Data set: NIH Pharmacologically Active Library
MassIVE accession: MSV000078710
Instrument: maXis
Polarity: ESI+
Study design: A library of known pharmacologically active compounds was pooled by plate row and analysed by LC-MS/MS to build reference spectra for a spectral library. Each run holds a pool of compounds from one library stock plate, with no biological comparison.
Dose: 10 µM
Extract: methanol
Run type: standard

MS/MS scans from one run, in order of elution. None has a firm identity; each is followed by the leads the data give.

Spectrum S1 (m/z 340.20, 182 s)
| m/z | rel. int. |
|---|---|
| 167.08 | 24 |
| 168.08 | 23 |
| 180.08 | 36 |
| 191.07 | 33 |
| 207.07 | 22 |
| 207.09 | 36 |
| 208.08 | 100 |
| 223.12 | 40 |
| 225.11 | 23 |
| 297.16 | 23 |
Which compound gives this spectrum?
[M+H]+ of C20H25N3O2; best candidate, uncertain: Methylergonovine, CCC(CO)NC(=O)C1C=C2c3cccc4[nH]cc(c34)CC2N(C)C1. Likely class: Ergoline and derivatives.
Ranked candidates for C20H25N3O2 [M+H]+: Methylergonovine, CCC(CO)NC(=O)C1C=C2c3cccc4[nH]cc(c34)CC2N(C)C1, p=56% | Lysergic acid ethyl-2-hydroxyethylamide, CCN(CCO)C(=O)C1C=C2c3cccc4[nH]cc(c34)CC2N(C)C1, p=6% | CN1CC(C(=O)NCCCCO)C=C2c3cccc4[nH]cc(c34)CC21, p=5% | none of these, p=33%

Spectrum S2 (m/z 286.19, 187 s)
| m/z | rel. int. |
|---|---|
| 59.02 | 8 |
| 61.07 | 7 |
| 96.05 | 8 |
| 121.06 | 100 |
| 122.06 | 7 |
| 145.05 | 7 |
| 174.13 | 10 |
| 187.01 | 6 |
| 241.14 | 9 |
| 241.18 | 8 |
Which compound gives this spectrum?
[M+H]+ of C17H23N3O; best candidate, uncertain: Mepyramine, COc1ccc(CN(CCN(C)C)c2ccccn2)cc1. Likely class: Phenol ethers.
Ranked candidates for C17H23N3O [M+H]+: Mepyramine, COc1ccc(CN(CCN(C)C)c2ccccn2)cc1, p=67% | none of these, p=33%

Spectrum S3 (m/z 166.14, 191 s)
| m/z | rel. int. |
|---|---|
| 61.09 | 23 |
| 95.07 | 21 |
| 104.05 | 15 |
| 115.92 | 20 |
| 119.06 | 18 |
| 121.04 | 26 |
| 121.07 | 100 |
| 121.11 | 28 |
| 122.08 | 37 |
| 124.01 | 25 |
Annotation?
Best ion formula, uncertain: C9H16N3+. A better scan would help confirm this.

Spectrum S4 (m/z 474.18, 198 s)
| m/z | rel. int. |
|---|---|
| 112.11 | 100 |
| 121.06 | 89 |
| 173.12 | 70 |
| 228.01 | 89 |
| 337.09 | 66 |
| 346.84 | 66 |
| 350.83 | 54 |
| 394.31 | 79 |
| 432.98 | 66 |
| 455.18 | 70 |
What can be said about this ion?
Best ion formula, uncertain: C28H28NO4S+. A better scan would help confirm this.

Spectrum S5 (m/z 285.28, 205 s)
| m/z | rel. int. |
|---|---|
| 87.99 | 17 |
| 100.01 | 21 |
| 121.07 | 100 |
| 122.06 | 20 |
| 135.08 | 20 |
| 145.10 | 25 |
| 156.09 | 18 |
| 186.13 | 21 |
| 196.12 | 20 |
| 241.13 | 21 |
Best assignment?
Best ion formula, uncertain: C18H37O2+. A better scan would help confirm this.

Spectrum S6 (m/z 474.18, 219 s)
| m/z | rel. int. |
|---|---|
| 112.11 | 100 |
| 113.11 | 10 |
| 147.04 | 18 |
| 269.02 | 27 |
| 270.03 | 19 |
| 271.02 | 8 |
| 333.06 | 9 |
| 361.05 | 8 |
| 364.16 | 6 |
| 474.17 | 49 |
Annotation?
[M+H]+ of C28H27NO4S; best candidate, uncertain: raloxifene, O=C(c1ccc(OCCN2CCCCC2)cc1)c1c(-c2ccc(O)cc2)sc2cc(O)ccc12.
Ranked candidates for C28H27NO4S [M+H]+: raloxifene, O=C(c1ccc(OCCN2CCCCC2)cc1)c1c(-c2ccc(O)cc2)sc2cc(O)ccc12, p=56% | none of these, p=44%

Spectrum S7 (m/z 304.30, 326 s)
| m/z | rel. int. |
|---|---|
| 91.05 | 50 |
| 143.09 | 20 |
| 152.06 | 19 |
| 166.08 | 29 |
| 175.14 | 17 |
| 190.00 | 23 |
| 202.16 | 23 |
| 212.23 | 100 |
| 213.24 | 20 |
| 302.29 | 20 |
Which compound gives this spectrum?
Composition C21H38N+; not identified further.

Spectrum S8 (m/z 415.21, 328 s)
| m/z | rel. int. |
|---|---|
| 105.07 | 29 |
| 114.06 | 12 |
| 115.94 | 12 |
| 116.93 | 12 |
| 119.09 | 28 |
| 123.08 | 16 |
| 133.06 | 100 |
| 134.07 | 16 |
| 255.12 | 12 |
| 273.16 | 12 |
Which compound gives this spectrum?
C22H32NaO6+; most likely C22H32O6 as [M+Na]+. No structure assigned. A better scan would help confirm this.
Ranked candidates for C22H32O6 [M+Na]+: CC(=O)OCC(=CC(=O)O)CCC1C(C=O)=CC(O)C2C(C)(C)CCCC12C, p=24% | none of these, p=76%

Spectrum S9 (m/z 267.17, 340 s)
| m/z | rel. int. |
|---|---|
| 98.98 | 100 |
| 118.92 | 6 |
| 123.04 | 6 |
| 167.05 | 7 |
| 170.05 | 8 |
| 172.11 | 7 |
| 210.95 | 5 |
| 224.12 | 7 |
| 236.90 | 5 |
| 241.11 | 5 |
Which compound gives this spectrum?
C12H28O4P+; most likely C12H27O4P as [M+H]+. No structure assigned. Likely class: Organic phosphoric acids and derivatives. A better scan would help confirm this.

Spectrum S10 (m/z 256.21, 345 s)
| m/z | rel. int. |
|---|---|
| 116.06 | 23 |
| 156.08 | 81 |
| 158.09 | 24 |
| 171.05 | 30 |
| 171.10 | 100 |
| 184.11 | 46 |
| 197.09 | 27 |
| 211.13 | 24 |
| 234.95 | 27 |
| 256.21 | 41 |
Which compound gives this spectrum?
Best ion formula, uncertain: C18H26N+. A better scan would help confirm this.

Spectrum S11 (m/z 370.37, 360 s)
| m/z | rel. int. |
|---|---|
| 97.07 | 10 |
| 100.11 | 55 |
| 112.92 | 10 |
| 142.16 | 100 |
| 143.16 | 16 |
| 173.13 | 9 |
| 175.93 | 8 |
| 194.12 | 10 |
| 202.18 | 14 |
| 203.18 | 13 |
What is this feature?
Best ion formula, uncertain: C23H48NO2+. A better scan would help confirm this.

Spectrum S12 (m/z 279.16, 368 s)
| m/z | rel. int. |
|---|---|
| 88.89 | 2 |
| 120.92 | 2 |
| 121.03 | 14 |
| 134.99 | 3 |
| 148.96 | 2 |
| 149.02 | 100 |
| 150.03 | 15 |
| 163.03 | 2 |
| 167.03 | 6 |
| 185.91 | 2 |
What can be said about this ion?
C16H23O4+; most likely C16H22O4 as [M+H]+. No structure assigned. Likely class: Benzene and substituted derivatives. A better scan would help confirm this.
Ranked candidates for C16H22O4 [M+H]+: Dibutyl phthalate, CCCCOC(=O)c1ccccc1C(=O)OCCCC, p=15% | Octyl hydrogen phthalate, CCCCCCCCOC(=O)c1ccccc1C(=O)O, p=3% | none of these, p=82%

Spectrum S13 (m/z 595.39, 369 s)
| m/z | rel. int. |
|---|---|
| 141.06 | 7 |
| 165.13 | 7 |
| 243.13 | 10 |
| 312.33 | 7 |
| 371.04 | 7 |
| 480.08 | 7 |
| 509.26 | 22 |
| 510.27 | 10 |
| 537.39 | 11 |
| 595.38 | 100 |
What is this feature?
Best ion formula, uncertain: C33H55O9+. A better scan would help confirm this.

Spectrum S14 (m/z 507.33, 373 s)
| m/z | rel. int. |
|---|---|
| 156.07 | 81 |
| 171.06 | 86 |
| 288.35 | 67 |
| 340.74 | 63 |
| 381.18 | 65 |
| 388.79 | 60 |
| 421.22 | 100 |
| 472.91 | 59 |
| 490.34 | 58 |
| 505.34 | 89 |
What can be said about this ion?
Best ion formula, uncertain: C29H47O7+. A better scan would help confirm this.

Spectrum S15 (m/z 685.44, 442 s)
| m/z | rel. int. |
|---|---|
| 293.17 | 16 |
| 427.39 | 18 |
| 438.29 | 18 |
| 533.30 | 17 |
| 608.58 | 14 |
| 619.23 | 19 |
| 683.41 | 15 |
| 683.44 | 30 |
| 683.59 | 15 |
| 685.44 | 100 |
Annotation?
Composition C42H63NaO4P+; not identified further. This ion alone may not settle the call.

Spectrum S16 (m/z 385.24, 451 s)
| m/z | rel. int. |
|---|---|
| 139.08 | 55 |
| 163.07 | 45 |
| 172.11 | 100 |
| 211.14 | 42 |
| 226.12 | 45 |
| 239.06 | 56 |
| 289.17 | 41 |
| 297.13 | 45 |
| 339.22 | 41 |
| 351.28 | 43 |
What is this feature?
Best ion formula, uncertain: C22H34NaO4+. This ion alone may not settle the call.

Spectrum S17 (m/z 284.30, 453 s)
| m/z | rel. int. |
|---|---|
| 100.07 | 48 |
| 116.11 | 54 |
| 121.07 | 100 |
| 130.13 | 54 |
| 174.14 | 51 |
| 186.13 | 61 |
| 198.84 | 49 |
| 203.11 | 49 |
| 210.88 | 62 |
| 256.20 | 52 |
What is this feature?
Best ion formula, uncertain: C18H38NO+. A better scan would help confirm this.

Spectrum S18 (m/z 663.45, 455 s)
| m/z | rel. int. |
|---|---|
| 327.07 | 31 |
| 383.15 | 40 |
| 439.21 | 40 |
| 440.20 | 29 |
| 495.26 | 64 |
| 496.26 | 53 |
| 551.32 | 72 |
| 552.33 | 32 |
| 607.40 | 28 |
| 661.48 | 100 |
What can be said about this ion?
Composition C42H64O4P+; not identified further. A better scan would help confirm this.

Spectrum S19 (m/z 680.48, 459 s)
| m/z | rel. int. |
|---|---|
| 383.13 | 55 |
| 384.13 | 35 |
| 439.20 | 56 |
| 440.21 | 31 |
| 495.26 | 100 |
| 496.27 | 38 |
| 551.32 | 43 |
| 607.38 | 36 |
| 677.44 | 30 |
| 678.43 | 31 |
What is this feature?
Best ion formula, uncertain: C42H67NO4P+. A better scan would help confirm this.

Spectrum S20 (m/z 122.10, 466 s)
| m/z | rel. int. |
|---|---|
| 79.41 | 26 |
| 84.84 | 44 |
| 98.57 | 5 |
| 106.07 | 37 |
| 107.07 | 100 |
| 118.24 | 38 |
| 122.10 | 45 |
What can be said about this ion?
C8H12N+; most likely C8H11N as [M+H]+. No structure assigned.

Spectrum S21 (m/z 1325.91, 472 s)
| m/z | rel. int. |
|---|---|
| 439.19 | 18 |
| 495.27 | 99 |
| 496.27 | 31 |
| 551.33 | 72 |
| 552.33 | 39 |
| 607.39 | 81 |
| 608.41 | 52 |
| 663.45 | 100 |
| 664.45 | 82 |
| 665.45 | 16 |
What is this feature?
Best ion formula, uncertain: C84H127O8P2+. This ion alone may not settle the call.

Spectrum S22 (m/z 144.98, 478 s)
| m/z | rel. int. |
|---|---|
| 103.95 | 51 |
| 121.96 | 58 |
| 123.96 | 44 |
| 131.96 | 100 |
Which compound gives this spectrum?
Reads as inorganic or metal-containing ion. A better scan would help confirm this.

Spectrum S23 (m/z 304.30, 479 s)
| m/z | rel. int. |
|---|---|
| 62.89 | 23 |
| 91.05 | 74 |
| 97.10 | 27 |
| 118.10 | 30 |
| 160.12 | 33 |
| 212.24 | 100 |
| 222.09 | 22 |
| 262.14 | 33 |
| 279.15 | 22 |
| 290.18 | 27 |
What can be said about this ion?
[M]+ of C21H38N; probably Benzododecinium, CCCCCCCCCCCC[N+](C)(C)Cc1ccccc1 or a near isomer.

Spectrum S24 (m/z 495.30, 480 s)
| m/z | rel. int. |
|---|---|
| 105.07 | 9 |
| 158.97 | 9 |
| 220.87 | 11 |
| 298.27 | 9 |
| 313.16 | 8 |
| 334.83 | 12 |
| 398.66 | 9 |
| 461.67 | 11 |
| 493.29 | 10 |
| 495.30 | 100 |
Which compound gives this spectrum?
Composition C29H45NaO3P+; not identified further. This ion alone may not settle the call.

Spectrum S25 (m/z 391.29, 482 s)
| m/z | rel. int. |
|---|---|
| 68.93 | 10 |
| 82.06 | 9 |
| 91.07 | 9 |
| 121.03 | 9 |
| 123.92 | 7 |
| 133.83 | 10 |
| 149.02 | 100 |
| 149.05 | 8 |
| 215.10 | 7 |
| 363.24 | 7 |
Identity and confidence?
C24H39O4+; most likely C24H38O4 as [M+H]+. No structure assigned. Likely class: Benzene and substituted derivatives.

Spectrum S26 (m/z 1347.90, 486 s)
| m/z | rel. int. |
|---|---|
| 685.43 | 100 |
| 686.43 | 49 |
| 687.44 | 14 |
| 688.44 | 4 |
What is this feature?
Best ion formula, uncertain: C84H126NaO8P2+. This ion alone may not settle the call.

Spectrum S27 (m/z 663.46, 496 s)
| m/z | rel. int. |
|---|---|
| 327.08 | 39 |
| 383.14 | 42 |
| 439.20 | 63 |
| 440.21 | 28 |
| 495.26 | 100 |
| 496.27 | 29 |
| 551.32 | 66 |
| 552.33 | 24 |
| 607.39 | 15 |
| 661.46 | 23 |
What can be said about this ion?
[M+H]+ of C42H63O4P, probably Tris(2,4-di-tert-butylphenyl)phosphate, CC(C)(C)c1ccc(OP(=O)(Oc2ccc(C(C)(C)C)cc2C(C)(C)C)Oc2ccc(C(C)(C)C)cc2C(C)(C)C)c(C(C)(C)C)c1. Likely class: Organic phosphoric acids and derivatives.
Ranked candidates for C42H63O4P [M+H]+: Tris(2,4-di-tert-butylphenyl)phosphate, CC(C)(C)c1ccc(OP(=O)(Oc2ccc(C(C)(C)C)cc2C(C)(C)C)Oc2ccc(C(C)(C)C)cc2C(C)(C)C)c(C(C)(C)C)c1, p=83% | none of these, p=17%

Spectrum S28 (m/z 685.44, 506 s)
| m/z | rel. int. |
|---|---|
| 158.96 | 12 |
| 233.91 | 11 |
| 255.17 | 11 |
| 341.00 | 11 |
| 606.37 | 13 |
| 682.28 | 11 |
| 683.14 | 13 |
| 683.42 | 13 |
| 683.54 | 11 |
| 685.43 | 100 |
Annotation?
Best ion formula, uncertain: C42H63NaO4P+. This ion alone may not settle the call.

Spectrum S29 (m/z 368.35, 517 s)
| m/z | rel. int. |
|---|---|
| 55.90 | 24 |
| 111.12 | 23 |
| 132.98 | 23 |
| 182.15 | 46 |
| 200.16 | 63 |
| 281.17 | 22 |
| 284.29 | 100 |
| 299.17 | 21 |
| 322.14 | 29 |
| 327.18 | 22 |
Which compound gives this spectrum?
Best ion formula, uncertain: C23H46NO2+. A better scan would help confirm this.

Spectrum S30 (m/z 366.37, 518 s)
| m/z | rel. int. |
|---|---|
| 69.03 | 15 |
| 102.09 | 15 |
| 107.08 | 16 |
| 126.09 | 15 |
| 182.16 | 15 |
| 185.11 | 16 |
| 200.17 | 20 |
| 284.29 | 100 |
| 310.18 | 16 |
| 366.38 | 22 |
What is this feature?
Best ion formula, uncertain: C24H48NO+. A better scan would help confirm this.

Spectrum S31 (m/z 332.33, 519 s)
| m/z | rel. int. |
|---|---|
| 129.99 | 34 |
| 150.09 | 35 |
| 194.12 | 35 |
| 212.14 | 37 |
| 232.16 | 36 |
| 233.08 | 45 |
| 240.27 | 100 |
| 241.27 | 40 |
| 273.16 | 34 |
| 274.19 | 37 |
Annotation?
Best ion formula, uncertain: C23H42N+. A better scan would help confirm this.

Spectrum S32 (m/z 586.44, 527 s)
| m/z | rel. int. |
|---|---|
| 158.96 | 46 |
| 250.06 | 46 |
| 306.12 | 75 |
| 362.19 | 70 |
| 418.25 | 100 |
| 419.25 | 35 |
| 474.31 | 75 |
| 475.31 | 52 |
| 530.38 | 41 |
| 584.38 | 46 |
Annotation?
Best ion formula, uncertain: C36H61NO3P+. A better scan would help confirm this.

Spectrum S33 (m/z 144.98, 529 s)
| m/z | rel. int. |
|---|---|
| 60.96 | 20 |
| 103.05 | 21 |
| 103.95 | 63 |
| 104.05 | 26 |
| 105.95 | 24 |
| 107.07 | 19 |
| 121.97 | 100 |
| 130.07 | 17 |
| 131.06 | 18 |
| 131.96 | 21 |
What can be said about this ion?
Reads as inorganic or metal-containing ion.

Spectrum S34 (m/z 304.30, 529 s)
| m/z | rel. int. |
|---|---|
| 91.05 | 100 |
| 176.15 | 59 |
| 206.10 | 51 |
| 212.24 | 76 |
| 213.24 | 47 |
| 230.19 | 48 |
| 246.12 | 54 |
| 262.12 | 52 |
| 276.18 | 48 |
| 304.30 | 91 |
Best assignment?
Tentatively Benzododecinium, CCCCCCCCCCCC[N+](C)(C)Cc1ccccc1 or a related isomer (C21H38N, [M]+).
